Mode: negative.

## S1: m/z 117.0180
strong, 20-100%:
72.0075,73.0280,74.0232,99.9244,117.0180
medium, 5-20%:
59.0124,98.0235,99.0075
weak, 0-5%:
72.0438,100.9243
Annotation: Mass differences fit CO2 to 73.0280. Small ions: 73.0280 C3H5O2-, 72.0075 C2H2NO2-, 59.0124 C2H3O2-. The spectrum may be mixed. Retention 8.4 min. Energy setting: 30.

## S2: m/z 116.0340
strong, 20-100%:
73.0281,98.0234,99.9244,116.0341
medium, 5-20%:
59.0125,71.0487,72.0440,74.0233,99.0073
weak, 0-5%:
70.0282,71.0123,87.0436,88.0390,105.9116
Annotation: Mass differences fit HNCO to 73.0281. Small ions: 74.0233 C2H4NO2-, 73.0281 C3H5O2-, 72.0440 C3H6NO-, 59.0125 C2H3O2-. The spectrum may be mixed. Retention 8.5 min. Energy setting: 30.

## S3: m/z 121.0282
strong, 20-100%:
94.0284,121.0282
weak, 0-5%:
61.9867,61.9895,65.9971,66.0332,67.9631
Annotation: Ion formula probably C7H5O2-. Retention 8.5 min. Energy setting: 30.

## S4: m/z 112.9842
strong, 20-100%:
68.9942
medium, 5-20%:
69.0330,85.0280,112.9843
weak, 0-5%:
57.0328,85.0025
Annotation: Likely Trifluoroacetic acid, O=C(O)C(F)(F)F (C2HF3O2, [M-H]-). Likely class: Carboxylic acids and derivatives. Confidence 0.81. Retention 8.4 min. Energy setting: 30.
Possible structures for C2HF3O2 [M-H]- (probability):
  Trifluoroacetic acid, O=C(O)C(F)(F)F 0.81
  not listed 0.19
Peak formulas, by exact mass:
  68.9942 = CF3- (CO2 lost)
  112.9843 = C2F3O2- precursor

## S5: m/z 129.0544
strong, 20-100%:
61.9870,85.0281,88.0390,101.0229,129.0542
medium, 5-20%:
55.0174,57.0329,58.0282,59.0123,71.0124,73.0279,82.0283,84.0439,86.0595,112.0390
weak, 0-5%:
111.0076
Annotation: Small ions: 88.0390 C3H6NO2-, 73.0279 C3H5O2-, 71.0124 C3H3O2-, 59.0123 C2H3O2-, 58.0282 C2H4NO-, 57.0329 C3H5O-, 55.0174 C3H3O-. The spectrum may be mixed. Retention 8.5 min. Energy setting: 30.

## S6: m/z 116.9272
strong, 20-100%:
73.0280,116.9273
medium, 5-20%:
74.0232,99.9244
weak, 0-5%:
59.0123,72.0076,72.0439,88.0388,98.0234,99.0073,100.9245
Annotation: No annotation. Retention 8.4 min. Energy setting: 30.

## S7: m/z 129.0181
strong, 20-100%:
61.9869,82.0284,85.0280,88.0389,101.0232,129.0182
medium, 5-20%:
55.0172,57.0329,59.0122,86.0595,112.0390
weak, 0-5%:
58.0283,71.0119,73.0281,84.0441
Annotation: Ion formula probably C5H5O4-. May be an in-source fragment. The spectrum may be mixed. Retention 8.5 min. Energy setting: 30.

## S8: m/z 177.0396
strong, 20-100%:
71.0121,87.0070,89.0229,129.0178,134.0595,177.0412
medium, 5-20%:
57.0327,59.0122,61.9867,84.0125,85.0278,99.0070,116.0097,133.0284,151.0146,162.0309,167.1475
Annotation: Small ions: 89.0229 C3H5O3-, 87.0070 C3H3O3-, 71.0121 C3H3O2-, 59.0122 C2H3O2-, 57.0327 C3H5O-. Retention 8.5 min. Energy setting: 30.

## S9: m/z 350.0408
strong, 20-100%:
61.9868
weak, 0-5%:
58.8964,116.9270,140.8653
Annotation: Reads as inorganic or metal-containing ion. Confidence 0.65. Retention 8.4 min. Energy setting: 30.

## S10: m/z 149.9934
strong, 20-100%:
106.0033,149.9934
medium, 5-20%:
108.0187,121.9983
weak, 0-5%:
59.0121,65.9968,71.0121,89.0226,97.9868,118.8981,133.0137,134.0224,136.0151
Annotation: C5N3O3-; most likely C5HN3O3 as [M-H]-. No structure assigned. Confidence 0.86. Retention 8.5 min. Energy setting: 30.
Possible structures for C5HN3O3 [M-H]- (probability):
  [1,3]oxazolo[5,4-d]pyrimidine-2,5-dione, O=C1N=CC2=NC(=O)OC2=N1 0.06
  [1,2]oxazolo[3,4-d]pyridazine-3,7-dione, O=C1N=NC=C2C(=O)ON=C12 0.05
  not listed 0.89
Peak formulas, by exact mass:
  106.0033 = C4N3O- (CO2 lost)
  121.9983 = C4N3O2- (CO lost)
  149.9934 = C5N3O3- precursor

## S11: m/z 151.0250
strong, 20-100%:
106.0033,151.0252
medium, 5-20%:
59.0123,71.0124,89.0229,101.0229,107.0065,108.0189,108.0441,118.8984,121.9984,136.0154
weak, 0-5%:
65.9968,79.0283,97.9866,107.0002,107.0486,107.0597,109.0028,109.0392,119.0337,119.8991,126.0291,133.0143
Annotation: Mass differences fit CH3NO to 106.0033. Tentative formulas, best first: C5H3N4O2- 0.70. Under C5H3N4O2-: fragment formulas: 121.9984 C4N3O2-, 108.0189 C4H2N3O-, 106.0033 C4N3O-. The spectrum may be mixed. Retention 8.5 min. Energy setting: 30.

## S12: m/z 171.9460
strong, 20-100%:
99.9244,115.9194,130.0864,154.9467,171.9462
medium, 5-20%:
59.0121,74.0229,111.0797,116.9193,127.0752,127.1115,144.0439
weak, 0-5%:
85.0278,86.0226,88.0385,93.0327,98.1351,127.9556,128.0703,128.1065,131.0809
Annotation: No confident match or formula. Retention 8.5 min. Energy setting: 30.

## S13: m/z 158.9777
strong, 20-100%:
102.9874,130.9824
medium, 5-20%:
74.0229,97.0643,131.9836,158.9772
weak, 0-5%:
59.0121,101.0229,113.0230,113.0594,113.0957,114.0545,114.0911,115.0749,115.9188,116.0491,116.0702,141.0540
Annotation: Likely magnesium adduct ion: MgC3H3O6-. This scan alone may not settle the call. Confidence 0.84. Retention 8.4 min. Energy setting: 30.

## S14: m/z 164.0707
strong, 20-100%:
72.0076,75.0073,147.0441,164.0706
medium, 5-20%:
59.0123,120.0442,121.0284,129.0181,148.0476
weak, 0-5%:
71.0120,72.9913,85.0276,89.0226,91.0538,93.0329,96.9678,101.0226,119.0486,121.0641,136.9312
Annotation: [M-H]- of C9H11NO2; best candidate, uncertain: Phenylalanine, NC(Cc1ccccc1)C(=O)O. Likely class: Carboxylic acids and derivatives. Confidence 0.53. Retention 8.5 min. Energy setting: 30.
Possible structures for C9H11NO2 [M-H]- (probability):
  Phenylalanine, NC(Cc1ccccc1)C(=O)O 0.53
  not listed 0.47
Peak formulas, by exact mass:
  59.0123 = C2H3O2- (C7H7N lost)
  72.0076 = C2H2NO2- (C7H8 lost)
  85.0276 = C4H5O2- (C5H5N lost)
  119.0486 = C8H7O- (CH3NO lost)
  120.0442 = C7H6NO- (C2H4O lost)
  121.0284 = C7H5O2- (C2H5N lost)
  147.0441 = C9H7O2- (NH3 lost)
  164.0706 = C9H10NO2- precursor

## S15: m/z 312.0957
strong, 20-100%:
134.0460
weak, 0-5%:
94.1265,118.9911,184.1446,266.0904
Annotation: Ion formula probably C11H14N5O6-. Confidence 0.52. Retention 8.5 min. Energy setting: 30.
Possible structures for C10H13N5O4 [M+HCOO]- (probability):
  Adenosine, Nc1ncnc2c1ncn2C1OC(CO)C(O)C1O 0.30
  not listed 0.70

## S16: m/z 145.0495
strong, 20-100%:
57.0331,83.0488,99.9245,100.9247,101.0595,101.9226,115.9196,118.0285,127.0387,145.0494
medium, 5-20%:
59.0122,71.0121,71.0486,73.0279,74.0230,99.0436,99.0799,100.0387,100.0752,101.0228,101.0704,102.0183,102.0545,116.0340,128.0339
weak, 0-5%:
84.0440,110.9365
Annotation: Ion formula probably C6H9O4-. Another ion of the same compound would help confirm this. The spectrum may be mixed. Retention 8.5 min. Energy setting: 30.

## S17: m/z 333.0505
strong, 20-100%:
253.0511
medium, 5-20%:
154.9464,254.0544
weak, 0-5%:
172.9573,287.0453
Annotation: Reads as inorganic or metal-containing ion. This scan alone may not settle the call. Confidence 0.75. The spectrum may be mixed. Retention 8.5 min. Energy setting: 30.

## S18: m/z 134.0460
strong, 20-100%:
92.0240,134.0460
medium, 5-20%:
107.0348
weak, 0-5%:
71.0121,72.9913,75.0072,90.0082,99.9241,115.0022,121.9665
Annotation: Ion formula probably C5H4N5-. This scan alone may not settle the call. Confidence 0.89. Retention 8.5 min. Energy setting: 30.
Peak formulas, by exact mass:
  90.0082 = C4N3- (CH4N2 lost)
  92.0240 = C4H2N3- (CH2N2 lost)
  107.0348 = C4H3N4- (HCN lost)
  134.0460 = C5H4N5- precursor

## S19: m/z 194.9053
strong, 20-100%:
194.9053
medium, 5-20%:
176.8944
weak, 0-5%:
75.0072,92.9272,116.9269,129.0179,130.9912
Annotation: Reads as inorganic or metal-containing ion. Confidence 0.80. Retention 8.5 min. Energy setting: 30.

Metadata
Organism or sample type: Mus musculus
MS platform: Thermo Q Exactive Orbitrap
Study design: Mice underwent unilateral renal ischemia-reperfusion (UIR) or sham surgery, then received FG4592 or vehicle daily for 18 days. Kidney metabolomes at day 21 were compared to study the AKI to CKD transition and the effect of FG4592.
Time: day 21 after surgery
Treatment: unilateral ischemia-reperfusion (UIR)
Strain: C57BL/6
Material: kidney
Method: negative mode
Project: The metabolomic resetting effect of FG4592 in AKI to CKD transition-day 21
